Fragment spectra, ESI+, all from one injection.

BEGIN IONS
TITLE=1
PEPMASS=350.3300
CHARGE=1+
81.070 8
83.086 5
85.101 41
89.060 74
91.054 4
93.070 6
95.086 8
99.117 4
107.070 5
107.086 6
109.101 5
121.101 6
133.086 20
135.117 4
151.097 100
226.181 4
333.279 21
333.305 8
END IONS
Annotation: Small ions: 133.086 C6H13O3+, 121.101 C9H13+, 109.101 C8H13+, 107.086 C8H11+, 107.070 C4H11O3+, 95.086 C7H11+, 93.070 C7H9+, 89.060 C4H9O2+, 85.101 C6H13+, 81.070 C6H9+. Commonly read as 133.086 (polyethylene glycol unit), 89.060 (polyethylene glycol unit), though other structures fit. It comes off at 759 s.

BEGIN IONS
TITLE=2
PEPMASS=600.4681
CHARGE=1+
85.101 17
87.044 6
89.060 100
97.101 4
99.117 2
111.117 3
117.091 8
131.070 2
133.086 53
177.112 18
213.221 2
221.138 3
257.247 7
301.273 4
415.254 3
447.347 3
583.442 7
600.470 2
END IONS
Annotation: [M+NH4]+ of C30H62O10; a weak lead is CCCCCCCCCCOCC(C)OCC(C)OCCOCCOCCOCCOCCOCCOCCO or something close to it. Class: Organooxygen compounds. It comes off at 757 s.
Possible structures for C30H62O10 [M+NH4]+ (probability): CCCCCCCCCCOCC(C)OCC(C)OCCOCCOCCOCCOCCOCCOCCO 50%; Polidocanol, CCCCCCCCCCCCOCCOCCOCCOCCOCCOCCOCCOCCOCCO 3%; none of these 47%
Peak formulas, by exact mass: 600.470 precursor; 583.442 C30H63O10+ (loss of NH3); 301.273 C18H37O3+; 257.247 C16H33O2+; 177.112 C8H17O4+; 133.086 C6H13O3+; 117.091 C6H13O2+; 97.101 C7H13+; 89.060 C4H9O2+; 87.044 C4H7O2+; 85.101 C6H13+

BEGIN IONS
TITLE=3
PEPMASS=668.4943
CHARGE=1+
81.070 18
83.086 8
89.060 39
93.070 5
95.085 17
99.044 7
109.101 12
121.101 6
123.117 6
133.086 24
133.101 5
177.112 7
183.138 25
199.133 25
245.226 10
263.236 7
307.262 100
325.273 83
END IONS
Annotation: Likely formula C34H66O11 ([M+NH4]+, ion C34H70NO11+). It comes off at 756 s.
Possible structures for C34H66O11 [M+NH4]+ (probability): CCCCCCC(O)CC=CCCCCCCCC(=O)OCCOCCOCCOCCOCCOCCOCCOCCO (in silico) 13%; none of these 87%
Peak formulas, by exact mass: 325.273 C20H37O3+; 307.262 C20H35O2+; 263.236 C18H31O+; 245.226 C18H29+; 199.133 C11H19O3+; 183.138 C11H19O2+; 177.112 C8H17O4+; 133.101 C10H13+; 133.086 C6H13O3+; 123.117 C9H15+; 121.101 C9H13+; 109.101 C8H13+; 99.044 C5H7O2+; 95.085 C7H11+; 93.070 C7H9+; 89.060 C4H9O2+; 83.086 C6H11+; 81.070 C6H9+

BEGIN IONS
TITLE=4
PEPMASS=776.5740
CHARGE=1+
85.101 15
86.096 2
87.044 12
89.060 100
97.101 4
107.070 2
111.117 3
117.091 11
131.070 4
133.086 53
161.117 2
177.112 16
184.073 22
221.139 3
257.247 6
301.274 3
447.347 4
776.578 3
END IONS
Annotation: Best ion formula, uncertain: C38H82NO14+. Class: Organooxygen compounds. It comes off at 746 s.
Possible structures for C38H78O14 [M+NH4]+ (probability): CCCCCCCCCCCCOCCOCCOCCOCCOCCOCCOCCOCCOCCOCCOCCOCCOCCO 42%; none of these 58%
Peak formulas, by exact mass: 776.578 precursor; 257.247 C16H33O2+; 184.073 C9H12O4+•; 177.112 C8H17O4+; 133.086 C6H13O3+; 117.091 C6H13O2+; 97.101 C7H13+; 89.060 C4H9O2+; 87.044 C4H7O2+; 85.101 C6H13+

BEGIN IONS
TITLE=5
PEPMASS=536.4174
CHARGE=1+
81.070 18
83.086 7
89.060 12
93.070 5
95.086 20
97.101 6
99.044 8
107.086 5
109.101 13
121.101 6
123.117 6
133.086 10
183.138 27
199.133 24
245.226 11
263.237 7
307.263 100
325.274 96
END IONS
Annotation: Best ion formula, uncertain: C28H58NO8+. Some main peaks are unassigned, so the spectrum may be mixed. It comes off at 760 s.

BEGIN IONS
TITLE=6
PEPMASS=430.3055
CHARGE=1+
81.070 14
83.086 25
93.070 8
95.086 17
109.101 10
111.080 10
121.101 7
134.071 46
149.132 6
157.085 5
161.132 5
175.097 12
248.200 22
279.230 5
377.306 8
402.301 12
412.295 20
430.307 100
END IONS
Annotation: Tentative formulas, best first: C25H40N3O3+ (95% of fragment height). Top candidate: [M+H]+ of C25H39N3O3. If C25H40N3O3+: peaks explained: 412.295 C25H38N3O2+, 248.200 C16H26NO+, 161.132 C12H17+, 157.085 C8H13O3+, 149.132 C11H17+, 134.071 C7H8N3+, 121.101 C9H13+, 111.080 C7H11O+, 109.101 C8H13+, 95.086 C7H11+, 93.070 C7H9+, 83.086 C6H11+, 81.070 C6H9+. Neutral losses: H2O to 412.295. It comes off at 747 s.

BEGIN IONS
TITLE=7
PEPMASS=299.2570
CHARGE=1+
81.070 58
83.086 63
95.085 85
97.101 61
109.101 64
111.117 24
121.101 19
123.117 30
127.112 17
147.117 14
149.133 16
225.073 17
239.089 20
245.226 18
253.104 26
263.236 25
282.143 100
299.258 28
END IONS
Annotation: Best ion formula, uncertain: C18H35O3+. It comes off at 753 s.
Peak formulas, by exact mass: 299.258 precursor; 263.236 C18H31O+ (loss of 2 H2O); 245.226 C18H29+ (loss of 3 H2O); 149.133 C11H17+; 147.117 C11H15+; 127.112 C8H15O+; 123.117 C9H15+; 121.101 C9H13+; 111.117 C8H15+; 109.101 C8H13+; 97.101 C7H13+; 95.085 C7H11+; 83.086 C6H11+; 81.070 C6H9+

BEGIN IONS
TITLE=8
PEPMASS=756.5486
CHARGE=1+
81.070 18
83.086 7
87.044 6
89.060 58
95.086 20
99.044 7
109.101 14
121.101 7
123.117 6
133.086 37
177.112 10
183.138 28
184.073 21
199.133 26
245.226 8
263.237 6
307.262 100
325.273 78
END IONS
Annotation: Small ions: 123.117 C9H15+, 121.101 C9H13+, 109.101 C8H13+, 99.044 C5H7O2+, 95.086 C7H11+, 89.060 C4H9O2+, 87.044 C4H7O2+, 83.086 C6H11+, 81.070 C6H9+. Commonly read as 89.060 (polyethylene glycol unit), though other structures fit. It comes off at 752 s.

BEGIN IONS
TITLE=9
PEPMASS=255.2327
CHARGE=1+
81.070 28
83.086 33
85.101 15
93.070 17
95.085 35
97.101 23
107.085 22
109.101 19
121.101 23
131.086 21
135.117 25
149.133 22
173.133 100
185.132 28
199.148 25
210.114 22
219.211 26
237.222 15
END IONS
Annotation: Ion formula C16H31O2+; adduct and structure open. It comes off at 757 s.
Peak formulas, by exact mass: 237.222 C16H29O+ (loss of H2O); 219.211 C16H27+ (loss of 2 H2O); 135.117 C10H15+; 121.101 C9H13+; 109.101 C8H13+; 107.085 C8H11+; 97.101 C7H13+; 95.085 C7H11+; 93.070 C7H9+; 85.101 C6H13+; 83.086 C6H11+; 81.070 C6H9+

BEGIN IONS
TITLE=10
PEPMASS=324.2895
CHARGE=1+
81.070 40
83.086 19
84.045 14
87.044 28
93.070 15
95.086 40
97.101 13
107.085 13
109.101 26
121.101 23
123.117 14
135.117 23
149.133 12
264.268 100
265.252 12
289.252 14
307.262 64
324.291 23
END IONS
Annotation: A weak lead: Cer 20:1;O2, C20H39NO3, [M+H-H2O]+. It comes off at 755 s.
Peak formulas, by exact mass: 324.291 precursor; 307.262 C20H35O2+ (loss of NH3); 289.252 C20H33O+ (loss of H2O + NH3); 265.252 C18H33O+ (loss of C2H5NO); 264.268 C18H34N+ (loss of C2H4O2); 149.133 C11H17+; 135.117 C10H15+; 123.117 C9H15+; 121.101 C9H13+; 109.101 C8H13+; 107.085 C8H11+; 97.101 C7H13+; 95.086 C7H11+; 93.070 C7H9+; 87.044 C4H7O2+; 84.045 C4H6NO+; 83.086 C6H11+; 81.070 C6H9+

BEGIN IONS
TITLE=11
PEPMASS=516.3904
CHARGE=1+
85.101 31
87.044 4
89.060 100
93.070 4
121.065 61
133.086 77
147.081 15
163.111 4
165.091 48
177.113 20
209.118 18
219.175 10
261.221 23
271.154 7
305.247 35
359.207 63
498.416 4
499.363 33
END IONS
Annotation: [M+NH4]+ of C28H50O7; a weak lead is CCCCCCCCCCc1ccc(OCCOCCOCCOCCOCCOCCO)cc1 or something close to it. Class: Benzene and substituted derivatives. It comes off at 750 s.
Possible structures for C28H50O7 [M+NH4]+ (probability): CCCCCCCCCCc1ccc(OCCOCCOCCOCCOCCOCCO)cc1 30%; CCCCCCCC(C)(C)c1ccc(OCCOCCOCCOCCOCCOCCO)cc1 (in silico) 3%; none of these 67%
Peak formulas, by exact mass: 499.363 C28H51O7+ (loss of NH3); 359.207 C18H31O7+; 271.154 C14H23O5+; 261.221 C18H29O+; 219.175 C15H23O+; 209.118 C12H17O3+; 165.091 C10H13O2+; 147.081 C10H11O+; 121.065 C8H9O+; 93.070 C7H9+; 85.101 C6H13+

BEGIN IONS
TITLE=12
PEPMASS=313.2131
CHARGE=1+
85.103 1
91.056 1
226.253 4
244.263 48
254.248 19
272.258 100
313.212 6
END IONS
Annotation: Ion formula C19H30NaO2+; adduct and structure open. Another ion of the same compound would help confirm this. Some main peaks are unassigned, so the spectrum may be mixed. It comes off at 748 s.

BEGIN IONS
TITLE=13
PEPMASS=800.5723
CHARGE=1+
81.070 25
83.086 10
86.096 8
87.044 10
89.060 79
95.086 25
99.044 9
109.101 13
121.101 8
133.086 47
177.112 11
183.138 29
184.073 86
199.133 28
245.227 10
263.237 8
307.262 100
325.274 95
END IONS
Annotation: Small ions: 121.101 C9H13+, 109.101 C8H13+, 95.086 C7H11+, 89.060 C4H9O2+, 87.044 C4H7O2+, 86.096 C5H12N+, 83.086 C6H11+, 81.070 C6H9+. Commonly read as 89.060 (polyethylene glycol unit), though other structures fit. It comes off at 748 s.

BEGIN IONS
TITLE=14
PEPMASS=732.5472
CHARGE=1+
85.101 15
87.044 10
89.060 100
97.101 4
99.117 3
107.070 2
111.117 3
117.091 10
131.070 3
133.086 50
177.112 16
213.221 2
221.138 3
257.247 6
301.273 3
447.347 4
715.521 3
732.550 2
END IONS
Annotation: [M+NH4]+ of C36H74O13; a weak lead is CCCCCCCCCCCCOCCOCCOCCOCCOCCOCCOCCOCCOCCOCCOCCOCCO or something close to it. Class: Organooxygen compounds. It comes off at 750 s.
Possible structures for C36H74O13 [M+NH4]+ (probability): CCCCCCCCCCCCOCCOCCOCCOCCOCCOCCOCCOCCOCCOCCOCCOCCO 55%; none of these 45%
Peak formulas, by exact mass: 732.550 precursor; 257.247 C16H33O2+; 177.112 C8H17O4+; 133.086 C6H13O3+; 117.091 C6H13O2+; 97.101 C7H13+; 89.060 C4H9O2+; 87.044 C4H7O2+; 85.101 C6H13+

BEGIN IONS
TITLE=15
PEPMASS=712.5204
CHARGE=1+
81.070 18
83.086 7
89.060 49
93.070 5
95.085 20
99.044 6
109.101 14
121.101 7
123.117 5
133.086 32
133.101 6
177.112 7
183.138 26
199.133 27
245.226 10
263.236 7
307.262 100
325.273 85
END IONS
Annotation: Likely formula C36H70O12 ([M+NH4]+, ion C36H74NO12+). It comes off at 753 s.
Peak formulas, by exact mass: 325.273 C20H37O3+; 307.262 C20H35O2+; 263.236 C18H31O+; 245.226 C18H29+; 199.133 C11H19O3+; 183.138 C11H19O2+; 177.112 C8H17O4+; 133.101 C10H13+; 133.086 C6H13O3+; 123.117 C9H15+; 121.101 C9H13+; 109.101 C8H13+; 99.044 C5H7O2+; 95.085 C7H11+; 93.070 C7H9+; 89.060 C4H9O2+; 83.086 C6H11+; 81.070 C6H9+
